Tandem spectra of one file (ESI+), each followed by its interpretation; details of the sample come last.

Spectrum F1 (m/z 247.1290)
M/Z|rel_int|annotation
55.0547|26|
72.0811|566|C4H10N+
84.0445|433|C4H6NO+
84.0809|81|C5H10N+
85.0479|28|
86.0602|27|
86.0966|413|C5H12N+
98.0602|26|
102.0551|117|C4H8NO2+
118.0865|496|C5H12NO2+
119.0897|34|
129.1025|51|C6H13N2O+
130.0504|36|
130.0867|30|
130.1091|116|
138.0916|53|C8H12NO+
148.0608|37|
155.1182|49|C8H15N2O+ loss of C2H4O4
183.1133|999|C9H15N2O2+ loss of CH2O2 + H2O
184.1166|115|
200.1286|40|
211.1078|60|C10H15N2O3+ loss of 2 H2O
212.1284|26|
228.1346|47|
229.1184|590|C10H17N2O4+ loss of H2O
230.1220|75|
230.1382|36|
247.1282|33|C10H19N2O5+ precursor
ID: [M+H]+ of C10H18N2O5; a weak lead is H-glu-val-oh, CC(C)C(NC(=O)C(N)CCC(=O)O)C(=O)O or something close to it. Confidence 0.64. Observed at 0.4 min.
Possible structures for C10H18N2O5 [M+H]+ (probability): 64% H-glu-val-oh, CC(C)C(NC(=O)C(N)CCC(=O)O)C(=O)O | 4% gamma-glutamylvaline, CC(C)C(NC(=O)CCC(N)C(=O)O)C(=O)O | 32% none of these

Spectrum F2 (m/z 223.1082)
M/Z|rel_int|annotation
55.0548|441|C4H7+
56.0581|22|
59.0496|63|C3H7O+
70.0655|34|
72.0811|19|
74.0603|13|
83.0494|140|C5H7O+
84.0810|40|
86.0966|39|
101.0599|852|C5H9O2+
102.0632|43|
106.0290|32|
110.0716|11|
112.0872|11|
123.0556|999|C6H7N2O+
124.0397|173|C6H6NO2+ loss of C5H9NO
124.0590|69|
129.1027|20|
138.0554|12|
155.9751|15|
164.0710|17|
165.0548|12|
166.0501|28|
172.9528|11|
175.1196|12|
178.0865|22|
200.9732|17|
223.1080|802|C11H15N2O3+ precursor
ID: Tentatively 5-(3-carbamoylpyridin-1-ium-1-yl)pentanoic acid, NC(=O)c1ccc[n+](CCCCC(=O)O)c1 (C11H15N2O3, [M]+). Confidence 0.53. Observed at 0.3 min.
Possible structures for C11H15N2O3 [M]+ (probability): 53% 5-(3-carbamoylpyridin-1-ium-1-yl)pentanoic acid, NC(=O)c1ccc[n+](CCCCC(=O)O)c1 | 12% 5-(4-carbamoylpyridin-1-ium-1-yl)pentanoic acid, NC(=O)c1cc[n+](CCCCC(=O)O)cc1 | 35% none of these

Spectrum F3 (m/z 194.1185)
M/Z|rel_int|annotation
55.0548|150|C4H7+
56.0500|44|C3H6N+
69.0703|47|C5H9+
70.0655|86|C4H8N+
72.0811|179|C4H10N+
74.0604|77|C3H8NO+
83.0494|59|C5H7O+
84.0446|124|C4H6NO+
84.0810|180|C5H10N+
86.0966|350|C5H12N+
87.0442|156|C4H7O2+
89.0598|102|
94.0652|78|C6H8N+
96.0445|421|C5H6NO+ loss of C6H10O
100.0758|51|C5H10NO+ loss of C6H6O
101.0599|299|C5H9O2+ loss of C6H7N
107.0732|62|C7H9N+•
108.0810|48|C7H10N+ loss of C4H6O2
109.0763|95|
123.0920|45|
129.1026|79|
130.0867|72|C6H12NO2+ loss of C5H4
148.0799|46|
153.0409|46|
175.1194|158|
176.0571|99|
188.9251|47|
194.1182|999|C11H16NO2+ precursor
ID: Likely formula C11H15NO2 ([M+H]+, ion C11H16NO2+). Confidence 0.74. Observed at 0.3 min.

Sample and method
Source: Homo sapiens
MS platform: Q Exactive
Preparation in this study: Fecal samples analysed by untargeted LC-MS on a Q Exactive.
Clinical group: inflammatory bowel disease
Material: feces
Title: IBD Stool Samples Metabolomics
